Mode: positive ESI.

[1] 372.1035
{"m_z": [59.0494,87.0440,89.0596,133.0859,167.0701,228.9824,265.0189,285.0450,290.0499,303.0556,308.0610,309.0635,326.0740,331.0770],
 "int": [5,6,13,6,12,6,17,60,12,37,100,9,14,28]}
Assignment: By mass alone: 133.0859 C6H13O3+, 89.0596 C4H9O2+, 87.0440 C4H7O2+, 59.0494 C3H7O+. No confident formula. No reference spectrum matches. Observed at 3.8 min.

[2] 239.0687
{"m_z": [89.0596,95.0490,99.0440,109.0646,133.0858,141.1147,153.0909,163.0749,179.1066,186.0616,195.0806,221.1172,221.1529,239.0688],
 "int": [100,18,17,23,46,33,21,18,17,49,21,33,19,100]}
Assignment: By mass alone: 133.0858 C6H13O3+, 109.0646 C7H9O+, 99.0440 C5H7O2+, 95.0490 C6H7O+, 89.0596 C4H9O2+. Often a marker: 133.0858 (polyethylene glycol unit), 89.0596 (polyethylene glycol unit); isomers are possible. No confident formula. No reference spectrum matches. Observed at 3.8 min.

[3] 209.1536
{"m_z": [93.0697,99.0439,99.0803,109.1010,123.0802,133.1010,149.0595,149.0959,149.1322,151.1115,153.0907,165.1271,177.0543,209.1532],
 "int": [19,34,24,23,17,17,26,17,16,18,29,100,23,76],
 "assignment": ["C7H9+","C5H7O2+","C6H11O+","C8H13+","C8H11O+ (loss of C5H10O)","C10H13+ (loss of C3H8O2)","","C10H13O+ (loss of C3H8O)","C11H17+ (loss of C2H4O2)","C10H15O+ (loss of C3H6O)","C9H13O2+ (loss of C4H8)","C11H17O+ (loss of C2H4O)","","precursor"]}
Assignment: C13H21O2+; most likely C13H20O2 as [M+H]+. No structure assigned. Observed at 3.9 min.

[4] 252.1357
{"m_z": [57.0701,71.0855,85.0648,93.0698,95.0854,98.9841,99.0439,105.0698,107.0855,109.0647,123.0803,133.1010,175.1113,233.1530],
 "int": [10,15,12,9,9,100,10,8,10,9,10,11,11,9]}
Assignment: Tentative formulas, best first: C10H23NO4P+ (96% of fragment height). Under C10H23NO4P+: peaks explained: 133.1010 C10H13+, 123.0803 C8H11O+, 109.0647 C7H9O+, 107.0855 C8H11+, 105.0698 C8H9+, 98.9841 H4O4P+, 95.0854 C7H11+, 93.0698 C7H9+, 85.0648 C5H9O+, 71.0855 C5H11+, 57.0701 C4H9+. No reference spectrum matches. Observed at 3.9 min.

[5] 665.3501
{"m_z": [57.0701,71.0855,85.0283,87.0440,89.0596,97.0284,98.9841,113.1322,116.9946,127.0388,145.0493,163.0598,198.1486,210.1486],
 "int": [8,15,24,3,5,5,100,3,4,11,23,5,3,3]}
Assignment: By mass alone: 163.0598 C6H11O5+, 145.0493 C6H9O4+, 127.0388 C6H7O3+, 97.0284 C5H5O2+, 89.0596 C4H9O2+, 85.0283 C4H5O2+, 71.0855 C5H11+, 57.0701 C4H9+. Tentative formulas, best first: C33H54NaO12+ (93% of fragment height). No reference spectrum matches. Observed at 3.9 min.

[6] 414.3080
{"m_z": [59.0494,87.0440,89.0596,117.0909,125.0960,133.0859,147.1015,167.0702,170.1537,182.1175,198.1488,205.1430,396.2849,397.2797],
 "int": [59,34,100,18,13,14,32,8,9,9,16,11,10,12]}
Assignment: By mass alone: 170.1537 C10H20NO+, 167.0702 C9H11O3+, 147.1015 C7H15O3+, 133.0859 C6H13O3+, 125.0960 C8H13O+, 117.0909 C6H13O2+, 89.0596 C4H9O2+, 87.0440 C4H7O2+, 59.0494 C3H7O+. Often a marker: 89.0596 (polyethylene glycol unit); isomers are possible. No confident formula. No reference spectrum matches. Observed at 3.9 min.

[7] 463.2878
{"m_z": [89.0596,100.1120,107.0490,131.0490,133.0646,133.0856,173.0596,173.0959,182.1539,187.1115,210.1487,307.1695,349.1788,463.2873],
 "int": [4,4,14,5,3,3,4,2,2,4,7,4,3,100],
 "assignment": ["C4H9O2+","","C7H7O+","C9H7O+","C9H9O+","C6H13O3+","C11H9O2+","C12H13O+","","C13H15O+","","","","precursor"]}
Assignment: Tentative composition C21H44NaO9+. This ion alone may not settle the call. Observed at 4.0 min.

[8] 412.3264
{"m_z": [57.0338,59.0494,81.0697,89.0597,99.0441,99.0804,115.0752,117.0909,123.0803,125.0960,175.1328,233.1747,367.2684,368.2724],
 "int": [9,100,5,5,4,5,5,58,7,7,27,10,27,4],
 "assignment": ["C3H5O+","C3H7O+","C6H9+","C4H9O2+","","C6H11O+","C6H11O2+","C6H13O2+","C8H11O+","C8H13O+","C9H19O3+","","C18H39O7+ (loss of C2H7N)",""]}
Assignment: C20H46NO7+; most likely C20H42O7 as [M+NH4]+. No structure assigned. Observed at 4.1 min.
Chance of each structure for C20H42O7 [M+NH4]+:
CCOC(C)COC(C)COC(C)COC(C)COC(C)COC(C)CO: 9%
CCOCC(C)OCC(C)OCC(C)OCC(C)OCC(C)OCC(C)O: 4%
something else: 87%

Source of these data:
Source given for the study: built environment
MS platform: Q Exactive
Preparation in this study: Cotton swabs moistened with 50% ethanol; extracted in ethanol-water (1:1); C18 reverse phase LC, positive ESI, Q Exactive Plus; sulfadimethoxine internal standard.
Sample metadata: extract: 50% ethanol; surface location: elevatorFloor; method: C18 positive ESI Q Exactive Plus; setting: research building; material: cloth surface swab
Study: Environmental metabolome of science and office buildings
Keywords: built environment
